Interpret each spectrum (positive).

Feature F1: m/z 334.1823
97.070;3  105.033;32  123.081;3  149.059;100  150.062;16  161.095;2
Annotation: Formula candidates: C19H28NO2S+ 0.27. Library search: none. Elutes at 3.7 min.

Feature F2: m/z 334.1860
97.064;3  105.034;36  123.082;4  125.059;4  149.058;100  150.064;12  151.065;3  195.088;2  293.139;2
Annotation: No formula scored well. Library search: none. Elutes at 4.2 min.

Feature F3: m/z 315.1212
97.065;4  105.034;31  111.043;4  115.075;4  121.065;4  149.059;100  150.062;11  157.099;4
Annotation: Likely Diethylene glycol dibenzoate, O=C(OCCOCCOC(=O)c1ccccc1)c1ccccc1 or a close isomer (C18H18O5, [M+H]+). Elutes at 4.6 min.
Ranked candidates for C18H18O5 [M+H]+: Diethylene glycol dibenzoate, O=C(OCCOCCOC(=O)c1ccccc1)c1ccccc1 (0.42); other (0.58)

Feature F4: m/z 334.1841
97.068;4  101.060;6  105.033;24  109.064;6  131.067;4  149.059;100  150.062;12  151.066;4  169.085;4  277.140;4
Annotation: Ion formula probably C15H28NO7+. The call may need more than this one scan. Elutes at 5.3 min.

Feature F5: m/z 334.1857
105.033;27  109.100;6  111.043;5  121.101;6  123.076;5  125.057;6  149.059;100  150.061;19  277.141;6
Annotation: Small ions: 121.101 C9H13+. No formula scored well. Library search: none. Elutes at 5.9 min.

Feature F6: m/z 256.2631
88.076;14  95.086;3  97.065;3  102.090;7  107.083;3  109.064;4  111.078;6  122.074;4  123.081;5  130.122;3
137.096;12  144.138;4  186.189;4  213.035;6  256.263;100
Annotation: Ion formula probably C16H34NO+. This scan alone may not settle the call. Elutes at 7.8 min.

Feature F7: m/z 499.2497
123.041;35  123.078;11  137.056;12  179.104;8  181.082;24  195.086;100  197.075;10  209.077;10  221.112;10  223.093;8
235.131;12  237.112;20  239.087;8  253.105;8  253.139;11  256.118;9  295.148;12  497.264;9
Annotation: Ion formula probably C23H40NaO10+. Elutes at 8.1 min.

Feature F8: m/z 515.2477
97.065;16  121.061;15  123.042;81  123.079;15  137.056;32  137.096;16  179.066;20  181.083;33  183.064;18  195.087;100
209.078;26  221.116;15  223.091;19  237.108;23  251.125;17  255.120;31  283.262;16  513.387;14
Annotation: Small ions: 137.096 C9H13O+, 97.065 C6H9O+. No formula scored well. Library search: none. Elutes at 9.0 min.

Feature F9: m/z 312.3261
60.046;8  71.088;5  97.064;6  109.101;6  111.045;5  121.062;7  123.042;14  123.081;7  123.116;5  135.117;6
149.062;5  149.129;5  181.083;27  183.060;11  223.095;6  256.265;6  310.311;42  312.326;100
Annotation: Small ions: 109.101 C8H13+, 97.064 C6H9O+. No formula scored well. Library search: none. Elutes at 9.1 min.

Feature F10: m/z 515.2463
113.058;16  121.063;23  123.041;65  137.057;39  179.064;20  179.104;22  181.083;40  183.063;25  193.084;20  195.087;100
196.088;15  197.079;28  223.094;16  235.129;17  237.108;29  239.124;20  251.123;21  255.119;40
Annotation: Ion formula probably C21H35N6O9+. The call may need more than this one scan. Elutes at 9.1 min.

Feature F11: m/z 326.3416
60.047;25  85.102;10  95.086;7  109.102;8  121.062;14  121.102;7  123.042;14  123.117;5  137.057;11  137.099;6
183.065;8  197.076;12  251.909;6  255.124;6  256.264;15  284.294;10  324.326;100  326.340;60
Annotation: Precursor loses C3H6 to 284.294. Ion formula probably C21H44NO+. Elutes at 9.2 min.

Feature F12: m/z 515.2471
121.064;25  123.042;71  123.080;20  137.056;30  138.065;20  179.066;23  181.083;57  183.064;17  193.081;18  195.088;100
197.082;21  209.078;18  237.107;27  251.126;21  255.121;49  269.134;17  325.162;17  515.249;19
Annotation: Small ions: 138.065 C6H8N3O+, 123.080 C8H11O+. No formula scored well. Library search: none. Elutes at 9.5 min.

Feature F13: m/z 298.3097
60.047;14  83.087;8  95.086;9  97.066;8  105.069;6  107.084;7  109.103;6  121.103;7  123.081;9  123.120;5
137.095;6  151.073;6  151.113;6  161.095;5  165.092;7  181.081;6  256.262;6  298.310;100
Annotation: Precursor loses C3H6 to 256.262. Ion formula probably C19H40NO+. This scan alone may not settle the call. Elutes at 9.7 min.

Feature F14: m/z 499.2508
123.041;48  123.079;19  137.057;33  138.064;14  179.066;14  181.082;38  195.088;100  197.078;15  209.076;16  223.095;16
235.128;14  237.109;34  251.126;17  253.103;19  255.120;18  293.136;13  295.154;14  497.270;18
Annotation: Peaks explained: 295.154 C16H23O5+, 293.136 C14H22NaO5+, 255.120 C11H20NaO5+, 253.103 C11H18NaO5+, 251.126 C14H19O4+. Ion formula probably C23H40NaO10+. Elutes at 9.7 min.

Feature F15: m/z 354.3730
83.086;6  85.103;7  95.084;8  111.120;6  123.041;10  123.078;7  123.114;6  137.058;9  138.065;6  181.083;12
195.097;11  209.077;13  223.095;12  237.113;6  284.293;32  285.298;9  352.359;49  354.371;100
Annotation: Ion formula probably C23H48NO+. This scan alone may not settle the call. Elutes at 9.7 min.

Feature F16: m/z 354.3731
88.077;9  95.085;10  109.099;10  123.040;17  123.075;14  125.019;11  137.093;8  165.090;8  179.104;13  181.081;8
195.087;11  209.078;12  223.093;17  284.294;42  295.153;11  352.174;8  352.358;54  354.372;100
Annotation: Ion formula probably C23H48NO+. This scan alone may not settle the call. Elutes at 9.8 min.

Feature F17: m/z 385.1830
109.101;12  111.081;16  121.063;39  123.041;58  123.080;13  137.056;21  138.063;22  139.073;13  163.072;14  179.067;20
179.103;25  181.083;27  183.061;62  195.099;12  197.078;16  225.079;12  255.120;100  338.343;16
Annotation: Fragments: 255.120 C11H20NaO5+, 179.067 C8H12NaO3+, 163.072 C8H12NaO2+. Ion formula probably C17H30NaO8+. Elutes at 9.9 min.

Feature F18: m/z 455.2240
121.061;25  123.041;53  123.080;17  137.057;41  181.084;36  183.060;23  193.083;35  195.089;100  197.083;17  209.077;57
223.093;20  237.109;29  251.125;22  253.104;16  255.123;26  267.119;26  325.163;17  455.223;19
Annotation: C21H36NaO9+; most likely C21H36O9 as [M+Na]+. No structure assigned. Elutes at 9.9 min.

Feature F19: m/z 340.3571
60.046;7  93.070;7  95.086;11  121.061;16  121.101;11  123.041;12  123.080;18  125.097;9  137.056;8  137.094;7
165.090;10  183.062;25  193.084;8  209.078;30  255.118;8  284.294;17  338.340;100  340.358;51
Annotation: Precursor loses C4H8 to 284.294. Composition C22H46NO+; not identified further. This scan alone may not settle the call. Elutes at 10.0 min.

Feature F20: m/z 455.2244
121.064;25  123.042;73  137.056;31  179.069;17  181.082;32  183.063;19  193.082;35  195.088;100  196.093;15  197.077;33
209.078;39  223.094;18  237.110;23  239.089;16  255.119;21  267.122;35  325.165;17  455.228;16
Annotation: Assigned ions: 267.122 C14H19O5+, 255.119 C11H20NaO5+. C21H36NaO9+; most likely C21H36O9 as [M+Na]+. No structure assigned. Elutes at 10.1 min.

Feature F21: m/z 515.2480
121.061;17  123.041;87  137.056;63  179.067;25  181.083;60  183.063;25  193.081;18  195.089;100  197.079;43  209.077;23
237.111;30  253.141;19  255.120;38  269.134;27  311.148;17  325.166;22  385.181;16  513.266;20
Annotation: No formula scored well. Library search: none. Elutes at 10.1 min.

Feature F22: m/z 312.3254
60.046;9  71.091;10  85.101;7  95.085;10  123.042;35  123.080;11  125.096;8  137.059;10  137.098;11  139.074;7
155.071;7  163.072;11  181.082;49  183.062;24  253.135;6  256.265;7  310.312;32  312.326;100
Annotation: Ion formula probably C20H42NO+. This scan alone may not settle the call. Elutes at 10.1 min.

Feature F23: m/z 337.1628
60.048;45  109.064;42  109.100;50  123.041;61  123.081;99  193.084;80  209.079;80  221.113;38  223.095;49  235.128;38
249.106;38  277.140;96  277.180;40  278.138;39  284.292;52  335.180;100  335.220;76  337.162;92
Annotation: Ion formula probably C18H25O6+. The call may need more than this one scan. Much of the strong signal is not assigned to this ion. Elutes at 10.2 min.

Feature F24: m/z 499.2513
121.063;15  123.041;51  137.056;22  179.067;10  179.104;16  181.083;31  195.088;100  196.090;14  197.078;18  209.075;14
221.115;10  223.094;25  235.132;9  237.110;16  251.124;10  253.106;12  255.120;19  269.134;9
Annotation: Assigned ions: 255.120 C11H20NaO5+, 253.106 C13H17O5+, 251.124 C12H20NaO4+, 223.094 C10H16NaO4+, 179.104 C9H16NaO2+, 179.067 C8H12NaO3+. Ion formula probably C23H40NaO10+. Elutes at 10.3 min.

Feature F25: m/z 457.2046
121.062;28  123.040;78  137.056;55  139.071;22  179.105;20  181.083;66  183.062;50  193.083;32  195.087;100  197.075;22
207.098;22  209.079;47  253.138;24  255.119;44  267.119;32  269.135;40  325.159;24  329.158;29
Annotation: No formula scored well. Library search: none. Elutes at 10.3 min.

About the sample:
Mass spectrometer: maXis
Run type: blank
Data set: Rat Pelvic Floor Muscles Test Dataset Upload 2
Tags: rat, pelvic floor muscles, pregnancy
Accession: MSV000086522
